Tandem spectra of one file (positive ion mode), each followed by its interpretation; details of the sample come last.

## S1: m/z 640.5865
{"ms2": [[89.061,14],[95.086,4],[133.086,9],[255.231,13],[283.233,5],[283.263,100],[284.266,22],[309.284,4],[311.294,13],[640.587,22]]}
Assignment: Best ion formula, uncertain: C39H78NO5+. RT = 7.7 min.
Peak formulas, by exact mass: m/z 640.587 C39H78NO5+ (precursor); m/z 311.294 C20H39O2+; m/z 283.263 C18H35O2+; m/z 255.231 C16H31O2+; m/z 95.086 C7H11+

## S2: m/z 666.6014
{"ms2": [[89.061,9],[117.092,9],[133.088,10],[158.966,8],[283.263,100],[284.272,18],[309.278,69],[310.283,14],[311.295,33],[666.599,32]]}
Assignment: C41H80NO5+; most likely C41H76O5 as [M+NH4]+. No structure assigned. This scan alone may not settle the call. Confidence 0.83. RT = 7.6 min.
Peak formulas, by exact mass: m/z 666.599 C41H80NO5+ (precursor); m/z 311.295 C20H39O2+; m/z 309.278 C20H37O2+; m/z 283.263 C18H35O2+

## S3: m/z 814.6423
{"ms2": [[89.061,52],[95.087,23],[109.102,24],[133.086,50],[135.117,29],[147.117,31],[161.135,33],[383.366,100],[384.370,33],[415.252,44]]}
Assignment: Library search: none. No formula scored well. Fragments with one fitting formula: 147.117 C11H15+, 135.117 C10H15+, 109.102 C8H13+. RT = 7.4 min

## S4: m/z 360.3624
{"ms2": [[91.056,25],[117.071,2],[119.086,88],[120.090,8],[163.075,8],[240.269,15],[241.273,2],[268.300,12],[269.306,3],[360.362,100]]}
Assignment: Cetalkonium, CCCCCCCCCCCCCCCC[N+](C)(C)Cc1ccccc1 or a close isomer (C25H46N, [M]+). This scan alone may not settle the call. Confidence 0.90. RT = 7.5 min.
Peak formulas, by exact mass: m/z 360.362 C25H46N+ (precursor); m/z 268.300 C18H38N+ loss of C7H8; m/z 240.269 C16H34N+; m/z 119.086 C9H11+
Candidates for C25H46N [M]+, with the chance of each: Cetalkonium, CCCCCCCCCCCCCCCC[N+](C)(C)Cc1ccccc1 0.90; none of these 0.10

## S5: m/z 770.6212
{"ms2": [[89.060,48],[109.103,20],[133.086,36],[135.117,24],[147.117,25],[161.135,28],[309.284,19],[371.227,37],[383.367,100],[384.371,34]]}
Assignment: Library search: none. No formula scored well. Fragments with one fitting formula: 147.117 C11H15+, 135.117 C10H15+, 89.060 C4H9O2+. Possible markers: 89.060 (polyethylene glycol unit). RT = 7.4 min

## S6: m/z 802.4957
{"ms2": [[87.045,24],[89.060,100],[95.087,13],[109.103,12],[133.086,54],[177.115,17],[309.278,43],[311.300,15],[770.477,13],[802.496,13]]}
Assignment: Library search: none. No formula scored well. Fragments with one fitting formula: 89.060 C4H9O2+, 87.045 C4H7O2+. Possible markers: 89.060 (polyethylene glycol unit). RT = 7.8 min

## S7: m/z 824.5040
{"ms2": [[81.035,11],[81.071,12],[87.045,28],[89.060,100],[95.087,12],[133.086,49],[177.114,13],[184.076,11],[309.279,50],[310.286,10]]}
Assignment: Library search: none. No formula scored well. Fragments with one fitting formula: 89.060 C4H9O2+, 87.045 C4H7O2+. Possible markers: 89.060 (polyethylene glycol unit). RT = 7.8 min

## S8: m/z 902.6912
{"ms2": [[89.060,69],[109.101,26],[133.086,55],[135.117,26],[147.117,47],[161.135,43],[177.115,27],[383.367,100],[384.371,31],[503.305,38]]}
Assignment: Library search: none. No formula scored well. Fragments with one fitting formula: 147.117 C11H15+, 135.117 C10H15+, 109.101 C8H13+, 89.060 C4H9O2+. Possible markers: 89.060 (polyethylene glycol unit). RT = 7.4 min

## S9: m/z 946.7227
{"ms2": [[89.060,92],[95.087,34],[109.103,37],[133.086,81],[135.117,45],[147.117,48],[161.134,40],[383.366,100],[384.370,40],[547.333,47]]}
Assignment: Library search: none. No formula scored well. Fragments with one fitting formula: 147.117 C11H15+, 135.117 C10H15+, 89.060 C4H9O2+. Possible markers: 89.060 (polyethylene glycol unit). RT = 7.3 min

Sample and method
Listed for the study as a whole: Homo sapiens, environmental samples
Mass spectrometer: Orbitrap (Q-Exactive)
Study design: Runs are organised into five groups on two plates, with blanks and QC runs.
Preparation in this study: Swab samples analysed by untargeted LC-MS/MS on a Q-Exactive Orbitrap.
Sample metadata: material: swab
